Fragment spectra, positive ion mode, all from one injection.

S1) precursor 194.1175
main peaks, > 25 % | 135.0440 [C8H7O2+ (loss of C3H9N)]	194.1174 [C11H16NO2+ precursor]
other peaks, ≤ 25 % | 58.0655 [C3H8N+]	59.0734	71.9521	84.9597	107.0490 [C7H7O+ (loss of C4H9NO)]	111.9682	130.9890	136.0470	138.0663	148.9770
Interpretation: Tentatively (4-carboxyphenyl)methyl-trimethylazanium, C[N+](C)(C)Cc1ccc(C(=O)O)cc1 (C11H16NO2, [M]+). (p = 0.57). Observed at 274 s.
Structure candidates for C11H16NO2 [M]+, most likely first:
- (4-carboxyphenyl)methyl-trimethylazanium, C[N+](C)(C)Cc1ccc(C(=O)O)cc1 (0.57)
- (3-carboxyphenyl)methyl-trimethylazanium, C[N+](C)(C)Cc1cccc(C(=O)O)c1 (0.06)
- something else (0.37)

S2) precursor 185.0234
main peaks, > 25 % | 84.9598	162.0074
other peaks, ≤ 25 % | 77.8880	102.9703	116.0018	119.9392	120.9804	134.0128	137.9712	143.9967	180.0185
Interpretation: Probably not a sample metabolite as such: calcium adduct ion, CaC5H9N2O3+. (p = 0.93). Observed at 282 s.

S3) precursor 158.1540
main peaks, > 25 % | 102.0913 [C5H12NO+ (loss of C4H8)]	158.1540 [C9H20NO+ precursor]
other peaks, ≤ 25 % | 55.9348	57.0704 [C4H9+]	90.9767	97.0075	106.9915	116.9617	117.9595	125.0026	128.9507	134.9724	135.9694	146.9612
Interpretation: Likely formula C9H19NO ([M+H]+, ion C9H20NO+). A better scan would help confirm this. (p = 0.87). Observed at 274 s.

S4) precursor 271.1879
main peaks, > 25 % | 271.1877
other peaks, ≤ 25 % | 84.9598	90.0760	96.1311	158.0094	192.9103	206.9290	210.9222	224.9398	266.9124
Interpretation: Likely inorganic or metal-containing ion. A better scan would help confirm this. (p = 0.78). Observed at 275 s.

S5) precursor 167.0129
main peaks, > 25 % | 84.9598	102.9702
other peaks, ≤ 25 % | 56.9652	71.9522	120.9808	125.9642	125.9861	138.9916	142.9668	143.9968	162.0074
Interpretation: Likely inorganic or metal-containing ion. (p = 0.80). Observed at 275 s.

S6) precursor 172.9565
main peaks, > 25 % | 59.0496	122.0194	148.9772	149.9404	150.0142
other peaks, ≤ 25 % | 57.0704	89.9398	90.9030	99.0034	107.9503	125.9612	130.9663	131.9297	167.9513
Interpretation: Likely inorganic or metal-containing ion. (p = 0.80). Observed at 279 s.

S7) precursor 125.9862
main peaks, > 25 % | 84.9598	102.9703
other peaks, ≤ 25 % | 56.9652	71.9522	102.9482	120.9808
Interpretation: Probably not a sample metabolite as such: calcium adduct ion, CaC3H4NO2+. (p = 0.65). Observed at 282 s.

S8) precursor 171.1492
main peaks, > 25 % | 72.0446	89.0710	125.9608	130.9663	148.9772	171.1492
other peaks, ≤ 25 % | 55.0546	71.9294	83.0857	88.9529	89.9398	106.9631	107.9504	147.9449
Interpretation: Best ion formula, uncertain: C9H19N2O+. Observed at 276 s.

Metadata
Acquired on: Q Exactive
Preparation in this study: Bile acid standards analysed by reverse-phase C18 UHPLC on a Thermo Q Exactive in positive electrospray mode with MS/MS; sulfadimethoxine internal standard.
Run details: run type: standard; method: C18 reverse phase, positive ESI, Q Exactive; material: bile acid standard mix
Study: ONR Primary Bile acids
